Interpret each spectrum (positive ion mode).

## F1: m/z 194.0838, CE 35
- main peaks: 72.0812 [C4H10N+ (loss of C3H6O3S)],123.0108 [C3H7O3S+ (loss of C4H9N)],147.0799,194.0839 [C7H16NO3S+ (precursor)]
- other peaks: 56.9209,71.0732,91.0544,135.0434,135.1164,141.0211
Result: Tentative composition C7H16NO3S+. Confidence 0.77. RT 23.2 min.

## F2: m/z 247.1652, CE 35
- main peaks: 124.0867 [C6H10N3+ (loss of C6H9N3)]
- other peaks: 148.0867 [C8H10N3+ (loss of C4H9N3)],165.1129
Result: Tentative composition C12H19N6+. Confidence 0.70. RT 23.6 min.

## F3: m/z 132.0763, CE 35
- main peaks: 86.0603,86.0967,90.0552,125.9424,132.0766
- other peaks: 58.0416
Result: Fragments with one fitting formula: 90.0552 C3H8NO2+, 86.0603 C4H8NO+. The spectrum may be mixed. RT 23.5 min.

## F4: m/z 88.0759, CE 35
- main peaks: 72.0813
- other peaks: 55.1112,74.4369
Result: The ion is C4H10NO+. This scan alone may not settle the call. RT 23.6 min.

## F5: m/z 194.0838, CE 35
- main peaks: 72.0812 [C4H10N+ (loss of C3H6O3S)],123.0108 [C3H7O3S+ (loss of C4H9N)],147.0800,194.0840 [C7H16NO3S+ (precursor)]
- other peaks: 59.0220,71.0733,91.0542 [C7H7+ (loss of H9NO3S)],115.9641,133.9749,135.0432,135.1167,141.0212,142.0832,148.1113
Result: Ion C7H16NO3S+, likely [M+H-H2O]+ of C7H17NO4S; structure open. This scan alone may not settle the call. Confidence 0.71. RT 23.6 min.
Ranked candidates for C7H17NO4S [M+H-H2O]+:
  32% 3-[2-hydroxypropyl(methyl)amino]propane-1-sulfonic acid, CC(O)CN(C)CCCS(=O)(=O)O
  68% something else

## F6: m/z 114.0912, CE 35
- main peaks: 70.0656 [C4H8N+ (loss of C2H4O)],88.0759 [C4H10NO+ (loss of C2H2)]
- other peaks: 57.0354,79.3543,95.4318
Result: Ion C6H12NO+, likely [M+H]+ of C6H11NO; structure open. Confidence 0.77. RT 23.5 min.
Ranked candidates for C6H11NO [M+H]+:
  14% 2,4,5-trimethyl-2,5-dihydro-1,3-oxazole, CC1=NC(C)OC1C
  86% something else

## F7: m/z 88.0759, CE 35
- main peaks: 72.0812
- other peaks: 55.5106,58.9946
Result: The ion is C4H10NO+. This scan alone may not settle the call. RT 23.3 min.

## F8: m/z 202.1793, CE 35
- main peaks: 102.0914 [C5H12NO+ (loss of C6H12O)],202.1795 [C11H24NO2+ (precursor)]
- other peaks: 62.0606 [C2H8NO+ (loss of C9H16O)],85.0651 [C5H9O+ (loss of C6H15NO)],102.0656,123.1163 [C9H15+ (loss of C2H9NO2)],123.9925,146.1169 [C7H16NO2+ (loss of C4H8)]
Result: Likely 4-Hydroxy-1-(2-hydroxyethyl)-2,2,6,6-tetramethylpiperidine, CC1(C)CC(O)CC(C)(C)N1CCO (C11H23NO2, [M+H]+). Likely class: Piperidines. Confidence 0.78. RT 23.3 min.
Ranked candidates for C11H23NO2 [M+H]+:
  78% 4-Hydroxy-1-(2-hydroxyethyl)-2,2,6,6-tetramethylpiperidine, CC1(C)CC(O)CC(C)(C)N1CCO
  4% 1-(2-hydroxyethyl)-2,2,5,6-tetramethylpiperidin-4-ol, CC1C(O)CC(C)(C)N(CCO)C1C
  4% 1-(2-hydroxyethyl)-2,2,5,5-tetramethylpiperidin-4-ol, CC1(C)CN(CCO)C(C)(C)CC1O
  14% something else

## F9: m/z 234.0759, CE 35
- main peaks: 144.9926 [C3H6NaO3S+ (loss of C4H11NO)],234.0746 [C7H17NNaO4S+ (precursor)]
- other peaks: 111.0438 [C6H7O2+ (loss of CH10NNaO2S)],112.0736 [C4H11NNaO+ (loss of C3H6O3S)],112.0800,128.0494,155.0699,163.0038 [C3H8NaO4S+ (loss of C4H9N)],173.0812,217.1071
Result: Tentatively C[N+](C)(CCO)CCCS(=O)(=O)[O-] (C7H17NO4S, [M+Na]+). Likely class: Organic sulfonic acids and derivatives. Confidence 0.59. RT 23.5 min.
Ranked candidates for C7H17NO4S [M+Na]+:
  59% C[N+](C)(CCO)CCCS(=O)(=O)[O-]
  41% something else

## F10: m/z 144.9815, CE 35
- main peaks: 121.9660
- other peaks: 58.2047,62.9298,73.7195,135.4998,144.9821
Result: Likely inorganic or metal-containing ion. This scan alone may not settle the call. Confidence 0.78. RT 23.6 min.

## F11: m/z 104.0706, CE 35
- main peaks: 86.0603 [C4H8NO+ (loss of H2O)],104.0707 [C4H10NO2+ (precursor)]
- other peaks: 57.0343 [C3H5O+ (loss of CH5NO)],58.0659 [C3H8N+ (loss of CH2O2)],64.9288,69.0572,75.0447 [C3H7O2+ (loss of CH3N)],87.0447 [C4H7O2+ (loss of NH3)]
Result: Tentatively 3-aminoisobutanoic acid, CC(CN)C(=O)O (C4H9NO2, [M+H]+). Confidence 0.61. RT 23.4 min.
Ranked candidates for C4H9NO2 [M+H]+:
  61% 3-aminoisobutanoic acid, CC(CN)C(=O)O
  39% something else

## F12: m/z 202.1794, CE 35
- main peaks: 102.0914 [C5H12NO+ (loss of C6H12O)],202.1796 [C11H24NO2+ (precursor)]
- other peaks: 62.0607 [C2H8NO+ (loss of C9H16O)],70.0849,101.8811,123.1168 [C9H15+ (loss of C2H9NO2)],146.1167 [C7H16NO2+ (loss of C4H8)]
Result: Likely 4-Hydroxy-1-(2-hydroxyethyl)-2,2,6,6-tetramethylpiperidine, CC1(C)CC(O)CC(C)(C)N1CCO (C11H23NO2, [M+H]+). Confidence 0.78. RT 23.7 min.
Ranked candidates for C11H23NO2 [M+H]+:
  78% 4-Hydroxy-1-(2-hydroxyethyl)-2,2,6,6-tetramethylpiperidine, CC1(C)CC(O)CC(C)(C)N1CCO
  4% 1-(2-hydroxyethyl)-2,2,5,6-tetramethylpiperidin-4-ol, CC1C(O)CC(C)(C)N(CCO)C1C
  4% 1-(2-hydroxyethyl)-2,2,5,5-tetramethylpiperidin-4-ol, CC1(C)CN(CCO)C(C)(C)CC1O
  14% something else

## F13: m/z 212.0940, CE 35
- main peaks: 212.0944 [C7H18NO4S+ (precursor)]
- other peaks: 58.0658 [C3H8N+ (loss of C4H10O4S)],72.0813 [C4H10N+ (loss of C3H8O4S)],90.0916 [C4H12NO+ (loss of C3H6O3S)],123.0108 [C3H7O3S+ (loss of C4H11NO)],168.0684 [C5H14NO3S+ (loss of C2H4O)]
Result: The ion is C7H18NO4S+. Likely class: Organic sulfonic acids and derivatives. Confidence 1.00. RT 23.5 min.
Ranked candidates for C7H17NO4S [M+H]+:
  30% C[N+](C)(CCO)CCCS(=O)(=O)[O-]
  70% something else

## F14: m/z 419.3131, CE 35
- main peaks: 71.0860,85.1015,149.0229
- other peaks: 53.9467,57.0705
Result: Formula candidates: C26H43O4+ (score 0.90, explains 94%). Under C26H43O4+: main product ions: 149.0229 C8H5O3+, 85.1015 C6H13+, 71.0860 C5H11+, 57.0705 C4H9+. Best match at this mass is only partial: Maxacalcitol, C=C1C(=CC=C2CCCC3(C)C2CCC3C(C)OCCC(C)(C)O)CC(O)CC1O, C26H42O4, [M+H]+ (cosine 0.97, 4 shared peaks). RT 23.8 min.

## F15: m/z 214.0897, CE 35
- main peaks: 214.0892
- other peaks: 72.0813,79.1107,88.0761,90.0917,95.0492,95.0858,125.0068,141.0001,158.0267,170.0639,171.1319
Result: Tentative composition C7H18NO4S+. The selected precursor is its M+2 isotope peak. RT 23.6 min.

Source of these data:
Organism: Mus musculus
Acquired on: Thermo Q Exactive Orbitrap
Time: embryonic day 18
Material: fetal brain
Health: normal pregnancy (euglycemic)
Treatment: 13C-glucose infusion of dam for 3 hours
Genotype: wild type dam
Sample: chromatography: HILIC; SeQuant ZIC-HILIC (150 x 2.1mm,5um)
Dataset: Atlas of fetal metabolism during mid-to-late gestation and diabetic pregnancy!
